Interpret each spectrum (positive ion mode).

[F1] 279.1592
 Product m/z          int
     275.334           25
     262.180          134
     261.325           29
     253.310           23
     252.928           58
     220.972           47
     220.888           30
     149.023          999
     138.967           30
Likely formula C16H22O4 ([M+H]+, ion C16H23O4+). This scan alone may not settle the call. Confidence 0.91. Observed at 118 s.
Peak formulas, by exact mass: 149.023 = C8H5O3+
Candidates for C16H22O4 [M+H]+, with the chance of each: Dibutyl phthalate, CCCCOC(=O)c1ccccc1C(=O)OCCCC, p=0.30; Diisobutyl phthalate, CC(C)COC(=O)c1ccccc1C(=O)OCC(C)C, p=0.10; MEHP, CCCCC(CC)COC(=O)c1ccccc1C(=O)O, p=0.07; Octyl hydrogen phthalate, CCCCCCCCOC(=O)c1ccccc1C(=O)O, p=0.05; not listed, p=0.48

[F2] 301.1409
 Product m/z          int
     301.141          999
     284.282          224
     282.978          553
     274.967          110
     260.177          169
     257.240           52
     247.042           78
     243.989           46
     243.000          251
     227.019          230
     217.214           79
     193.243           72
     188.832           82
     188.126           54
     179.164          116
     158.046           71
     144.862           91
Composition C16H22NaO4+; not identified further. Another ion of the same compound would help confirm this. Much of the strong signal is not assigned to this ion. Observed at 75 s.

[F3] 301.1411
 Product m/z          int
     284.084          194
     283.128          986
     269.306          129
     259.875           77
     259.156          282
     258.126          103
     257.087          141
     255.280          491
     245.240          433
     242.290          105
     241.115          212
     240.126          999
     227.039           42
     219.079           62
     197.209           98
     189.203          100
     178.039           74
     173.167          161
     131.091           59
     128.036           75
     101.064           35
Best ion formula, uncertain: C16H22NaO4+. Another ion of the same compound would help confirm this. Much of the strong signal is not assigned to this ion. Observed at 187 s.

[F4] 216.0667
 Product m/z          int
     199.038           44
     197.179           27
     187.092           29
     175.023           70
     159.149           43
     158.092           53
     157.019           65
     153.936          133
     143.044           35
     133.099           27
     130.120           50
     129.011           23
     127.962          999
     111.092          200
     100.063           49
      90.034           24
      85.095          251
Small ions: 111.092 C6H11N2+. Observed at 164 s.

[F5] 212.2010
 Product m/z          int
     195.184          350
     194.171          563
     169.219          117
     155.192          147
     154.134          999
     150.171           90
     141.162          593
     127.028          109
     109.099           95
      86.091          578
Best ion formula, uncertain: C13H26NO+. Much of the strong signal is not assigned to this ion. Observed at 97 s.

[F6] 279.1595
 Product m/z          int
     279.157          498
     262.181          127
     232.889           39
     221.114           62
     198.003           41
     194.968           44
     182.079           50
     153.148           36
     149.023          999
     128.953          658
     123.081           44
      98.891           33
Likely formula C16H22O4 ([M+H]+, ion C16H23O4+). This scan alone may not settle the call. Confidence 0.86. Observed at 168 s.
Peak formulas, by exact mass: 279.157 = C16H23O4+ (precursor); 149.023 = C8H5O3+; 123.081 = C8H11O+
Candidates for C16H22O4 [M+H]+, with the chance of each: Dibutyl phthalate, CCCCOC(=O)c1ccccc1C(=O)OCCCC, p=0.29; Diisobutyl phthalate, CC(C)COC(=O)c1ccccc1C(=O)OCC(C)C, p=0.09; MEHP, CCCCC(CC)COC(=O)c1ccccc1C(=O)O, p=0.06; Octyl hydrogen phthalate, CCCCCCCCOC(=O)c1ccccc1C(=O)O, p=0.04; not listed, p=0.52

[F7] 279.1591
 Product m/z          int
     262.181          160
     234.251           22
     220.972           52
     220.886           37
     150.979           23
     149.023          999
Likely formula C16H22O4 ([M+H]+, ion C16H23O4+). Class: Benzene and substituted derivatives. Confidence 0.97. Observed at 106 s.
Peak formulas, by exact mass: 149.023 = C8H5O3+
Candidates for C16H22O4 [M+H]+, with the chance of each: Dibutyl phthalate, CCCCOC(=O)c1ccccc1C(=O)OCCCC, p=0.30; Diisobutyl phthalate, CC(C)COC(=O)c1ccccc1C(=O)OCC(C)C, p=0.11; MEHP, CCCCC(CC)COC(=O)c1ccccc1C(=O)O, p=0.07; Octyl hydrogen phthalate, CCCCCCCCOC(=O)c1ccccc1C(=O)O, p=0.05; not listed, p=0.47

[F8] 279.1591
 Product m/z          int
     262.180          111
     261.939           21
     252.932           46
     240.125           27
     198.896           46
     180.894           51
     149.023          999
Likely formula C16H22O4 ([M+H]+, ion C16H23O4+). This scan alone may not settle the call. Confidence 0.91. Observed at 131 s.
Peak formulas, by exact mass: 149.023 = C8H5O3+
Candidates for C16H22O4 [M+H]+, with the chance of each: Dibutyl phthalate, CCCCOC(=O)c1ccccc1C(=O)OCCCC, p=0.30; Diisobutyl phthalate, CC(C)COC(=O)c1ccccc1C(=O)OCC(C)C, p=0.10; MEHP, CCCCC(CC)COC(=O)c1ccccc1C(=O)O, p=0.07; Octyl hydrogen phthalate, CCCCCCCCOC(=O)c1ccccc1C(=O)O, p=0.05; not listed, p=0.48

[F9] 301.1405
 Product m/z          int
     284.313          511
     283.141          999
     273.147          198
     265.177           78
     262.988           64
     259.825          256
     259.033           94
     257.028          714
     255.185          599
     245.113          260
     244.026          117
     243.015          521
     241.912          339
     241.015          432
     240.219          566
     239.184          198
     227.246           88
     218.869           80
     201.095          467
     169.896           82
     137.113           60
Best ion formula, uncertain: C16H22NaO4+. Another ion of the same compound would help confirm this. Much of the strong signal is not assigned to this ion. Observed at 126 s.

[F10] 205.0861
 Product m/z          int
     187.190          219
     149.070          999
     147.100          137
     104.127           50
Reads as inorganic or metal-containing ion. This scan alone may not settle the call. Confidence 0.78. Observed at 70 s.

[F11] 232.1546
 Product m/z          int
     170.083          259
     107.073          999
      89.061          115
Best ion formula, uncertain: C11H22NO4+. This scan alone may not settle the call. Confidence 0.73. Observed at 185 s.
Peak formulas, by exact mass: 107.073 = C7H9N+•

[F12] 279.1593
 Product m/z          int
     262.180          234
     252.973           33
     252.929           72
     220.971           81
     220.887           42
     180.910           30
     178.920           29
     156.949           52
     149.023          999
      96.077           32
Likely formula C16H22O4 ([M+H]+, ion C16H23O4+). This scan alone may not settle the call. Confidence 0.91. Observed at 54 s.
Peak formulas, by exact mass: 149.023 = C8H5O3+
Candidates for C16H22O4 [M+H]+, with the chance of each: Dibutyl phthalate, CCCCOC(=O)c1ccccc1C(=O)OCCCC, p=0.30; Diisobutyl phthalate, CC(C)COC(=O)c1ccccc1C(=O)OCC(C)C, p=0.10; MEHP, CCCCC(CC)COC(=O)c1ccccc1C(=O)O, p=0.07; Octyl hydrogen phthalate, CCCCCCCCOC(=O)c1ccccc1C(=O)O, p=0.05; not listed, p=0.48

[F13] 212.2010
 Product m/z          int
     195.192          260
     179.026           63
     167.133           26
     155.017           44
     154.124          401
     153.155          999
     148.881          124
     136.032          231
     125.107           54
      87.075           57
Best ion formula, uncertain: C13H26NO+. This scan alone may not settle the call. Much of the strong signal is not assigned to this ion. Observed at 122 s.

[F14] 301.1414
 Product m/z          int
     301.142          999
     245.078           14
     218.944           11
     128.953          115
Best ion formula, uncertain: C16H22NaO4+. Another ion of the same compound would help confirm this. Observed at 172 s.

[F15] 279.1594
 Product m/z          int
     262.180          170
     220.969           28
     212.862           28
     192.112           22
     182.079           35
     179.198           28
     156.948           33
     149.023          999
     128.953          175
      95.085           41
Likely formula C16H22O4 ([M+H]+, ion C16H23O4+). This scan alone may not settle the call. Confidence 0.89. Observed at 178 s.
Peak formulas, by exact mass: 149.023 = C8H5O3+; 95.085 = C7H11+
Candidates for C16H22O4 [M+H]+, with the chance of each: Dibutyl phthalate, CCCCOC(=O)c1ccccc1C(=O)OCCCC, p=0.29; Diisobutyl phthalate, CC(C)COC(=O)c1ccccc1C(=O)OCC(C)C, p=0.09; MEHP, CCCCC(CC)COC(=O)c1ccccc1C(=O)O, p=0.06; Octyl hydrogen phthalate, CCCCCCCCOC(=O)c1ccccc1C(=O)O, p=0.04; not listed, p=0.52

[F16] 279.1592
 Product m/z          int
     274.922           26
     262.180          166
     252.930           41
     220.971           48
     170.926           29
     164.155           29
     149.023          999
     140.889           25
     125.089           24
Likely formula C16H22O4 ([M+H]+, ion C16H23O4+). Class: Benzene and substituted derivatives. This scan alone may not settle the call. Confidence 0.91. Observed at 80 s.
Peak formulas, by exact mass: 149.023 = C8H5O3+
Candidates for C16H22O4 [M+H]+, with the chance of each: Dibutyl phthalate, CCCCOC(=O)c1ccccc1C(=O)OCCCC, p=0.30; Diisobutyl phthalate, CC(C)COC(=O)c1ccccc1C(=O)OCC(C)C, p=0.10; MEHP, CCCCC(CC)COC(=O)c1ccccc1C(=O)O, p=0.07; Octyl hydrogen phthalate, CCCCCCCCOC(=O)c1ccccc1C(=O)O, p=0.05; not listed, p=0.48

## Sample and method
Organism: Homo sapiens
Instrument: LTQ Orbitrap Velos
Material: cultured cells (lipid extract)
Method: positive ion mode lipidomics, LC-MS/MS
Strain: Huh7 cell line
Time: 24 h post infection
Treatment: Zika virus infection
Dataset: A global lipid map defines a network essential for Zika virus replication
Keywords: lipidomics, Zika virus
Accession: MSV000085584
